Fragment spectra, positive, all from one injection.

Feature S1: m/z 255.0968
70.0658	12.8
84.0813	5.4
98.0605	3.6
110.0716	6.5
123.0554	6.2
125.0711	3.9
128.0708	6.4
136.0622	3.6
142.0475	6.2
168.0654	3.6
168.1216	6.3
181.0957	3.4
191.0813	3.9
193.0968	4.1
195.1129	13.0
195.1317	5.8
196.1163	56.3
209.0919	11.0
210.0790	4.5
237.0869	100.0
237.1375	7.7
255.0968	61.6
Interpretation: Precursor loses H2O to 237.0869, CH2O2 to 209.0919. Low-mass fragments fit 128.0708 C6H10NO2+, 123.0554 C6H7N2O+, 110.0716 C5H8N3+, 84.0813 C5H10N+. No confident formula. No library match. Retention time: 169 s.

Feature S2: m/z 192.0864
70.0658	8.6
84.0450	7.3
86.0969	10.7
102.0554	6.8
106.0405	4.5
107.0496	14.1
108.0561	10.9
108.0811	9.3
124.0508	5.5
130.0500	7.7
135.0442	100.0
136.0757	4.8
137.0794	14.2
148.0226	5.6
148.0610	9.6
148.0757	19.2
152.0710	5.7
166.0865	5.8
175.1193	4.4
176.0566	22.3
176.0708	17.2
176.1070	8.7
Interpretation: Best ion formula, uncertain: C7H14NO5+. Another ion of the same compound would help confirm this. Some main peaks are unassigned, so the spectrum may be mixed. Retention time: 156 s.

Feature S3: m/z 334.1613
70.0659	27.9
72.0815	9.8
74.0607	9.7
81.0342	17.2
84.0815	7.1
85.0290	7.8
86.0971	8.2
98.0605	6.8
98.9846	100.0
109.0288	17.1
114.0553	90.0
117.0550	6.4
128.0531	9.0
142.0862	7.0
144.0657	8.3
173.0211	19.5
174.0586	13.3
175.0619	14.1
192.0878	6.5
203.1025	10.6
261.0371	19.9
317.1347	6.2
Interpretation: Low-mass fragments fit 144.0657 C6H10NO3+, 142.0862 C7H12NO2+, 117.0550 C5H9O3+, 114.0553 C5H8NO2+, 109.0288 C6H5O2+, 98.0605 C5H8NO+, 85.0290 C4H5O2+. No confident formula. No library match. Retention time: 170 s.

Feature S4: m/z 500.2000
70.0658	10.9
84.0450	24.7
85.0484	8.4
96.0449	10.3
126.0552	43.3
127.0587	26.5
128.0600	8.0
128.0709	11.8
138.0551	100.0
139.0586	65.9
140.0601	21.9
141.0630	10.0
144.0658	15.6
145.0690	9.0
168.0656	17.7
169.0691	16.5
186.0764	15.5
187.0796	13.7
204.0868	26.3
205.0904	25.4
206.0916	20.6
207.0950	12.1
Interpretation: Low-mass fragments fit 168.0656 C8H10NO3+, 144.0658 C6H10NO3+, 138.0551 C7H8NO2+, 128.0709 C6H10NO2+, 126.0552 C6H8NO2+, 96.0449 C5H6NO+. No confident formula. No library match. Retention time: 165 s.

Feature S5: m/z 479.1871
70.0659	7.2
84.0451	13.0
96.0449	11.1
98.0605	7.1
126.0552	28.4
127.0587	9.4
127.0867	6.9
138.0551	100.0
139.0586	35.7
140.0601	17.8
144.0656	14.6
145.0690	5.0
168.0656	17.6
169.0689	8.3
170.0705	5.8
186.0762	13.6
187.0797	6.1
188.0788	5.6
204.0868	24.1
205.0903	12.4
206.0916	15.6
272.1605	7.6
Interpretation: Likely (NAG)(NAM)-None, CC(=O)NC1C(OC2C(CO)OC(O)C(NC(C)=O)C2OC(C)C(=O)O)OC(CO)C(O)C1O or a close isomer (C19H32N2O13, [M+H-H2O]+). Likely class: Organooxygen compounds. Estimated probability 0.78. Retention time: 166 s.
Fragment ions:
70.0659 C4H8N+
84.0451 C4H6NO+
96.0449 C5H6NO+
98.0605 C5H8NO+
126.0552 C6H8NO2+
127.0867 C6H11N2O+
138.0551 C7H8NO2+
144.0656 C6H10NO3+
168.0656 C8H10NO3+
186.0762 C8H12NO4+
204.0868 C8H14NO5+
Ranked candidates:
(NAG)(NAM)-None, CC(=O)NC1C(OC2C(CO)OC(O)C(NC(C)=O)C2OC(C)C(=O)O)OC(CO)C(O)C1O as [M+H-H2O]+ 0.14
(NAG)(anNAM)-None, CC(=O)NC1C(OC2C3COC(O3)C(NC(C)=O)C2OC(C)C(=O)O)OC(CO)C(O)C1O as [M+H]+ 0.04
none of these 0.82

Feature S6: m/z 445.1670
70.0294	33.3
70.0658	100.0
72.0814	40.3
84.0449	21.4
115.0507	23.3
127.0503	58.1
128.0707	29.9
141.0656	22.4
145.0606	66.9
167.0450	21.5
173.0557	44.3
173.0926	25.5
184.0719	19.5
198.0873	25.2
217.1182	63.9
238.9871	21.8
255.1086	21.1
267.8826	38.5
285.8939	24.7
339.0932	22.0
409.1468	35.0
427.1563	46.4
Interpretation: Precursor loses H2O to 427.1563, 2 H2O to 409.1468. Low-mass fragments fit 173.0926 C7H13N2O3+, 173.0557 C6H9N2O4+, 145.0606 C5H9N2O3+, 141.0656 C6H9N2O2+, 128.0707 C6H10NO2+, 127.0503 C5H7N2O2+, 115.0507 C4H7N2O2+, 84.0449 C4H6NO+, 72.0814 C4H10N+. Possible markers: 84.0449 (glutamate or glutamine fragment). No confident formula. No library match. Retention time: 173 s.

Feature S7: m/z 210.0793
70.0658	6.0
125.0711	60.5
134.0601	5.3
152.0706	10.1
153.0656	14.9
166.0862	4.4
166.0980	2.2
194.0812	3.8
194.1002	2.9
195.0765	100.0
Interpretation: No confident formula. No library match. Retention time: 176 s.

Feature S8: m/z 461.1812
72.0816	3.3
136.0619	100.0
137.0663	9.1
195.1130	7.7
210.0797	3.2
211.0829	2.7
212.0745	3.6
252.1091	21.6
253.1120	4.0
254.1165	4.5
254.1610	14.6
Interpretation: Low-mass fragments fit 136.0619 C5H6N5+. Possible markers: 136.0619 (protonated adenine). Ranked ion formulas (unconfirmed): C17H29N6O7S+, score 0.16. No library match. Retention time: 161 s.

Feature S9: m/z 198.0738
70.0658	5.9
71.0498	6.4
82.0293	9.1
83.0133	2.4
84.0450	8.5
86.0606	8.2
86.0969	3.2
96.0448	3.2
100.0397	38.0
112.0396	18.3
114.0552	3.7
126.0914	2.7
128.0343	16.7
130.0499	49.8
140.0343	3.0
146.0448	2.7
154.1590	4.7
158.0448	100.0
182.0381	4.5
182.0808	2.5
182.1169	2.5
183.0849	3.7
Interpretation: Low-mass fragments fit 130.0499 C5H8NO3+, 128.0343 C5H6NO3+, 100.0397 C4H6NO2+, 86.0606 C4H8NO+, 84.0450 C4H6NO+. Ranked ion formulas (unconfirmed): C7H13NNaO4+, score 0.09. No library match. Retention time: 154 s.

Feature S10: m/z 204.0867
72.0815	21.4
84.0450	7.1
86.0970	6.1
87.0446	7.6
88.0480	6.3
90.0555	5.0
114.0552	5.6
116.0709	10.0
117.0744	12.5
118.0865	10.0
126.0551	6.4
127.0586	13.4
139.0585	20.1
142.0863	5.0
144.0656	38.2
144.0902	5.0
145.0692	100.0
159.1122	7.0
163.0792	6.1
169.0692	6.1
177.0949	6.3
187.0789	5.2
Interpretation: Composition C8H14NO5+; not identified further. May be an in-source fragment. Some main peaks are unassigned, so the spectrum may be mixed. Retention time: 164 s.

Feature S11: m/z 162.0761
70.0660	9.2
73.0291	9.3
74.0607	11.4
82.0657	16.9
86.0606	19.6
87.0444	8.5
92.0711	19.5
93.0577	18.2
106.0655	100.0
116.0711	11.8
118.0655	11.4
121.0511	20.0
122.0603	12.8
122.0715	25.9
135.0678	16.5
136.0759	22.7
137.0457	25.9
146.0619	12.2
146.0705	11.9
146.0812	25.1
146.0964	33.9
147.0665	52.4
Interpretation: Composition C6H12NO4+; not identified further. Another ion of the same compound would help confirm this. Some main peaks are unassigned, so the spectrum may be mixed. Retention time: 165 s.

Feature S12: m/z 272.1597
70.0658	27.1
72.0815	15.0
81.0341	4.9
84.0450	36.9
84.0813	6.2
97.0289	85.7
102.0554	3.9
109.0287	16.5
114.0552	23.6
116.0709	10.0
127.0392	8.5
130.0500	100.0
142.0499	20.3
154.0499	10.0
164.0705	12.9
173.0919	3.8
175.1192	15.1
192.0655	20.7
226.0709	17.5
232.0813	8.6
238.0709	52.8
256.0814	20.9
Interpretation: Low-mass fragments fit 154.0499 C7H8NO3+, 142.0499 C6H8NO3+, 130.0500 C5H8NO3+, 127.0392 C6H7O3+, 116.0709 C5H10NO2+, 114.0552 C5H8NO2+, 109.0287 C6H5O2+, 97.0289 C5H5O2+, 84.0813 C5H10N+, 84.0450 C4H6NO+. Possible markers: 84.0450 (glutamate or glutamine fragment). No confident formula. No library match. Retention time: 162 s.

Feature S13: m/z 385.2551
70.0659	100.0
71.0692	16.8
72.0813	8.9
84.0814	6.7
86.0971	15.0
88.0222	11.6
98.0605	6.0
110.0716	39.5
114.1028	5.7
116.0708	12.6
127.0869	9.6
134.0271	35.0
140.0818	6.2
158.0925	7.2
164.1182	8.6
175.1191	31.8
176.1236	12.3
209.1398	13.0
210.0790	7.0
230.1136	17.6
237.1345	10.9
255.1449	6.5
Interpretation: Likely Ile-Pro-Arg, CCC(C)C(N)C(=O)N1CCCC1C(=O)NC(CCCN=C(N)N)C(=O)O or a close isomer (C17H32N6O4, [M+H]+). Likely class: Polypeptides. Estimated probability 0.75. Retention time: 152 s.
Fragment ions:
70.0659 C4H8N+
72.0813 C4H10N+
84.0814 C5H10N+
86.0971 C5H12N+
98.0605 C5H8NO+
110.0716 C5H8N3+
114.1028 C5H12N3+
116.0708 C5H10NO2+
127.0869 C6H11N2O+
140.0818 C6H10N3O+
158.0925 C6H12N3O2+
164.1182 C9H14N3+
175.1191 C6H15N4O2+
209.1398 C10H17N4O+
230.1136 C9H16N3O4+
237.1345 C11H17N4O2+
255.1449 C11H19N4O3+

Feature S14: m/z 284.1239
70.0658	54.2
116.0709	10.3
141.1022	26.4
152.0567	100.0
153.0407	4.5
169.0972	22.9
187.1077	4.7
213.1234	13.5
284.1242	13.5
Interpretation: Best ion formula, uncertain: C12H18N3O5+. This spectrum alone may not be enough to confirm it. Estimated probability 0.79. Retention time: 160 s.
Fragment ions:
70.0658 C4H8N+
116.0709 C5H10NO2+
141.1022 C7H13N2O+
169.0972 C8H13N2O2+
187.1077 C8H15N2O3+ (loss of C4H3NO2)
213.1234 C10H17N2O3+ (loss of C2HNO2)
284.1242 C12H18N3O5+ precursor
Ranked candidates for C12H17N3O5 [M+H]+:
O=C(O)CNC(=O)C1CCCN1C(=O)C1CCC(=O)N1 (in silico) 0.11
O=C1CCC(C(=O)NCC(=O)N2CCCC2C(=O)O)N1 0.04
none of these 0.85

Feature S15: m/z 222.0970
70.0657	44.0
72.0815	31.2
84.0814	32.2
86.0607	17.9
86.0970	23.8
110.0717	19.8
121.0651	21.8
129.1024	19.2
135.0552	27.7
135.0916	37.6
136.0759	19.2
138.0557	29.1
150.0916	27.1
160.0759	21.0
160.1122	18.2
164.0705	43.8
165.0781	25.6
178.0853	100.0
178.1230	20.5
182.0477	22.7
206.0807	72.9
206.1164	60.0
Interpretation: Best ion formula, uncertain: C8H16NO6+. Retention time: 171 s.

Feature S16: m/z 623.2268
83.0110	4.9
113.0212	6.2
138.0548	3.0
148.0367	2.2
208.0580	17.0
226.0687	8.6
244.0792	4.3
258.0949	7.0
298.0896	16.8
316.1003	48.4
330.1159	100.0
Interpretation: Best ion formula, uncertain: C23H40N2NaO16+. Estimated probability 0.57. Retention time: 163 s.
Fragment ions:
83.0110 C2H4NaO2+
113.0212 C3H6NaO3+
208.0580 C8H11NNaO4+
226.0687 C8H13NNaO5+
244.0792 C8H15NNaO6+
258.0949 C9H17NNaO6+
298.0896 C11H17NNaO7+
316.1003 C11H19NNaO8+
330.1159 C12H21NNaO8+

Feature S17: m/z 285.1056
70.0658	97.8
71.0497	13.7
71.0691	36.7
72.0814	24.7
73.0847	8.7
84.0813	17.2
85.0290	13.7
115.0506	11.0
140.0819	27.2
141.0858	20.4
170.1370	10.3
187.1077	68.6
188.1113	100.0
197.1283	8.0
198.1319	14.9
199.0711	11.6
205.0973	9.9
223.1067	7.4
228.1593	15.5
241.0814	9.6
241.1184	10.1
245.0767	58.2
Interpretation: Composition C10H18N2NaO6+; not identified further. This scan alone may not settle the call. Retention time: 158 s.

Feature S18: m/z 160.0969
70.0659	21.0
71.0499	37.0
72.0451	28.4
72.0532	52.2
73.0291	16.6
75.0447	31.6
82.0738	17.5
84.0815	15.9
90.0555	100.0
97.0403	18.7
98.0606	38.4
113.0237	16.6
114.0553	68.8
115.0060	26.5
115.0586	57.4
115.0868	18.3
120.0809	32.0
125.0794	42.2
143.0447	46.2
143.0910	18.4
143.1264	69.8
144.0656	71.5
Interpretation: C7H14NO3+; most likely C7H13NO3 as [M+H]+. No structure assigned. Retention time: 158 s.

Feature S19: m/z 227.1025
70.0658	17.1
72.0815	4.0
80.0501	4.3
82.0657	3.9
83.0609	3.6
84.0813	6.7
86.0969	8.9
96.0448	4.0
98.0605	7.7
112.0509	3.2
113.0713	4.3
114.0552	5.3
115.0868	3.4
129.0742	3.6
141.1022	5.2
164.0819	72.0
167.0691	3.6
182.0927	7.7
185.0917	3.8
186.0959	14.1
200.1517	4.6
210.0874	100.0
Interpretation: Composition C10H15N2O4+; not identified further. This scan alone may not settle the call. Some main peaks are unassigned, so the spectrum may be mixed. Retention time: 160 s.

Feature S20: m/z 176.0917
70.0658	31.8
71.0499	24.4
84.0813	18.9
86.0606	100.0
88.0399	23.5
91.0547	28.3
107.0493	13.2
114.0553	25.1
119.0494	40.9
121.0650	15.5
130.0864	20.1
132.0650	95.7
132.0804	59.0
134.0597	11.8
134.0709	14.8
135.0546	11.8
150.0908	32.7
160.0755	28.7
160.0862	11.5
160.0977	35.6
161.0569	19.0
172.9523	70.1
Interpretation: C7H14NO4+; most likely C7H13NO4 as [M+H]+. No structure assigned. Retention time: 170 s.

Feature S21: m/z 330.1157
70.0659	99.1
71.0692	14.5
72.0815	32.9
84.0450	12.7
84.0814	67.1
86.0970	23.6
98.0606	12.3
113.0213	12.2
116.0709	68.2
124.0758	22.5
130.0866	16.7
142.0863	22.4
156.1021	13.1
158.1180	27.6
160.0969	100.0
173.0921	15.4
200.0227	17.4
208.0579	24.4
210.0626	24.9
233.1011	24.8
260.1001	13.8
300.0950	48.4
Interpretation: C12H21NNaO8+; most likely C12H21NO8 as [M+Na]+. No structure assigned. Likely class: Organooxygen compounds. This scan alone may not settle the call. Estimated probability 0.92. Retention time: 166 s.
Fragment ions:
70.0659 C4H8N+
72.0815 C4H10N+
84.0450 C4H6NO+
84.0814 C5H10N+
86.0970 C5H12N+
98.0606 C5H8NO+
113.0213 C3H6NaO3+
116.0709 C5H10NO2+
124.0758 C7H10NO+
130.0866 C6H12NO2+
142.0863 C7H12NO2+
156.1021 C8H14NO2+
158.1180 C8H16NO2+
160.0969 C7H14NO3+
208.0579 C8H11NNaO4+
Ranked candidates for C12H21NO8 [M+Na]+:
COC1OC(CO)C(O)C(OC(C)C(=O)O)C1NC(C)=O 0.44
none of these 0.56

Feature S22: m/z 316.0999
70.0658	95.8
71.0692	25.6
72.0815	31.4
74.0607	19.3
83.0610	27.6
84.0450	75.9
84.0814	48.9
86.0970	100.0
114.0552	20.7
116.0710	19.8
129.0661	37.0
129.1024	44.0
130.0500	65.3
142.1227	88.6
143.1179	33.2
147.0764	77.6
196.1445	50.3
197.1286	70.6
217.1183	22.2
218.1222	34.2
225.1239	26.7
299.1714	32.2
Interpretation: Likely N-Acetylmuramic Acid, CC(=O)NC1C(O)OC(CO)C(O)C1OC(C)C(=O)O or a close isomer (C11H19NO8, [M+Na]+). Likely class: Organooxygen compounds. Another ion of the same compound would help confirm this. Estimated probability 0.82. Retention time: 167 s.
Fragment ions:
70.0658 C4H8N+
72.0815 C4H10N+
74.0607 C3H8NO+
84.0450 C4H6NO+
84.0814 C5H10N+
86.0970 C5H12N+
114.0552 C5H8NO2+
116.0710 C5H10NO2+
130.0500 C5H8NO3+
142.1227 C8H16NO+

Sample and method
Species: Streptomyces clavuligerus
Study design: Streptomyces clavuligerus wild type and strains overexpressing frr, rpsL or rpsL variants (K88E, L90K, R94G) were grown on solid media and extracted with methanol or ethyl acetate. Untargeted LC-MS/MS and molecular networking were used to find specialized metabolites, including ones from silent gene clusters.
Sample metadata: strain: ATCC 27064
Project: Streptomyces clavuligerus Lab
